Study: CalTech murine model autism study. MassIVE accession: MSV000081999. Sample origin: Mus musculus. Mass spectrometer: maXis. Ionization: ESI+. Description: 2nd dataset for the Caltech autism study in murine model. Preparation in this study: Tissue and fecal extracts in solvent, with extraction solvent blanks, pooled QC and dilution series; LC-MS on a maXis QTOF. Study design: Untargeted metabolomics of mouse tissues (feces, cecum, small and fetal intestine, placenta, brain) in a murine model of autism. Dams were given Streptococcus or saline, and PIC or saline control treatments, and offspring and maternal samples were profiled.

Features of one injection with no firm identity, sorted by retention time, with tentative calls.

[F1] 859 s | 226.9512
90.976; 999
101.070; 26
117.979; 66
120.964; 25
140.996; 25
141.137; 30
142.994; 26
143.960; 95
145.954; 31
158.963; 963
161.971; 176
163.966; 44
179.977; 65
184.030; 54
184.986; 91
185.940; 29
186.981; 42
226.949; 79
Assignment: Likely inorganic or metal-containing ion. (p = 0.80)

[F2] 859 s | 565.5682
90.975; 82
226.950; 293
281.297; 213 [C18H37N2+]
282.278; 939 [C18H36NO+]
283.282; 325
299.305; 176 [C18H39N2O+]
300.313; 72
309.322; 154
310.311; 976 [C20H40NO+]
311.315; 145
326.876; 82
327.334; 141
328.343; 66
334.223; 80
430.907; 370
480.391; 66
563.373; 170
565.567; 999 [C36H73N2O2+ precursor]
Assignment: Ion formula probably C36H73N2O2+. (p = 0.58).
Structure candidates for C36H72N2O2 [M+H]+, most likely first: N-[2-(hexadecanoylamino)ethyl]octadecanamide, CCCCCCCCCCCCCCCCCC(=O)NCCNC(=O)CCCCCCCCCCCCCCC: 31%; N-[4-(hexadecanoylamino)butyl]hexadecanamide, CCCCCCCCCCCCCCCC(=O)NCCCCNC(=O)CCCCCCCCCCCCCCC: 6%; other: 63%

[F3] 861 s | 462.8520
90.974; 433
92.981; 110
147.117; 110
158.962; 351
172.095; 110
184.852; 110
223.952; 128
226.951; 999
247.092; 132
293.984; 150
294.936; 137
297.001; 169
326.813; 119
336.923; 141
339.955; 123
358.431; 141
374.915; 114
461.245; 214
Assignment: Likely inorganic or metal-containing ion. A better scan would help confirm this. (p = 0.60)

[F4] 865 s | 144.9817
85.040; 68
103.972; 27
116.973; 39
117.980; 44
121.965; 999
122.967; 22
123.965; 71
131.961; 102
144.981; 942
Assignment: Likely inorganic or metal-containing ion. (p = 0.80)

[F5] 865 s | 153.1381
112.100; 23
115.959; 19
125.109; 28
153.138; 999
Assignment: Ion formula probably C9H17N2+. A better scan would help confirm this.

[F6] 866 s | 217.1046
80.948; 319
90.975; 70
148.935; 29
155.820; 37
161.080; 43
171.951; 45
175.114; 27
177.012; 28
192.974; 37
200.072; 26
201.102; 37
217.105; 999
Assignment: Likely inorganic or metal-containing ion. A better scan would help confirm this. (p = 0.74)

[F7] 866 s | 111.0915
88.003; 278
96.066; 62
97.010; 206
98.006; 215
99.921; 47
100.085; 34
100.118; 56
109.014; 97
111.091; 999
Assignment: Ion formula probably C6H11N2+.

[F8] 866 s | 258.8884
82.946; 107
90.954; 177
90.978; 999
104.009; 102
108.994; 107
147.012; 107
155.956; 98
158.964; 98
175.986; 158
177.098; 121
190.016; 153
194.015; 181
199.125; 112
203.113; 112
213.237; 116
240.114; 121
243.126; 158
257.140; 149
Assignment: Reads as salt cluster ion (CH5O4Cl2Na3K+). A better scan would help confirm this. (p = 0.94)

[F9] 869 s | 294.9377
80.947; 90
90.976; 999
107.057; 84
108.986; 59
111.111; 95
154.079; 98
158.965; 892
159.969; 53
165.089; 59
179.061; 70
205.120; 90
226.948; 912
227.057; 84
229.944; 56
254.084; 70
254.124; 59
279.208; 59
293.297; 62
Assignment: Reads as salt cluster ion (C4O4F6Na3+). (p = 0.97)

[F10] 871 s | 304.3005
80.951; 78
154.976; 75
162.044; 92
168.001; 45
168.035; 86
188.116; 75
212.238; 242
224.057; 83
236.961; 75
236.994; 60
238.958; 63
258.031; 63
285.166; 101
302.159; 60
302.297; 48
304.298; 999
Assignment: [M]+ of C21H38N; a weak lead is Benzododecinium, CCCCCCCCCCCC[N+](C)(C)Cc1ccccc1 or something close to it.

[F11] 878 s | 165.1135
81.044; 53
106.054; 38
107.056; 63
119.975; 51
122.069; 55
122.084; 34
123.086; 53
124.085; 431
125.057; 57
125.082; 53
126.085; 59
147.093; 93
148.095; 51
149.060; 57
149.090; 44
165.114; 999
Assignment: The ion is C8H13N4+.

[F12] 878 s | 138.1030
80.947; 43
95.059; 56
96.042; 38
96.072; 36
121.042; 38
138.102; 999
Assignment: Ion formula probably C7H12N3+.

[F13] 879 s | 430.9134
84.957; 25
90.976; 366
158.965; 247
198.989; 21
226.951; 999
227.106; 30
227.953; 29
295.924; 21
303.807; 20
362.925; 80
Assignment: Likely inorganic or metal-containing ion. (p = 0.80)

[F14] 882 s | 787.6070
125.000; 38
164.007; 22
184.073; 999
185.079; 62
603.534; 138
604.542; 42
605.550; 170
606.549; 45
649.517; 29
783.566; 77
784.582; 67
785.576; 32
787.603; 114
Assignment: Ion formula probably C44H85NO8P+. What was isolated is the M+1 isotope of that ion. (p = 0.83)

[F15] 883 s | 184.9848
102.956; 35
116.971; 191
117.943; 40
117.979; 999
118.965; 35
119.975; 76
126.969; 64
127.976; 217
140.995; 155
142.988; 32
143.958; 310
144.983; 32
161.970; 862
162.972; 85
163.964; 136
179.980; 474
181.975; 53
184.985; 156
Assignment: Likely inorganic or metal-containing ion. (p = 0.80)
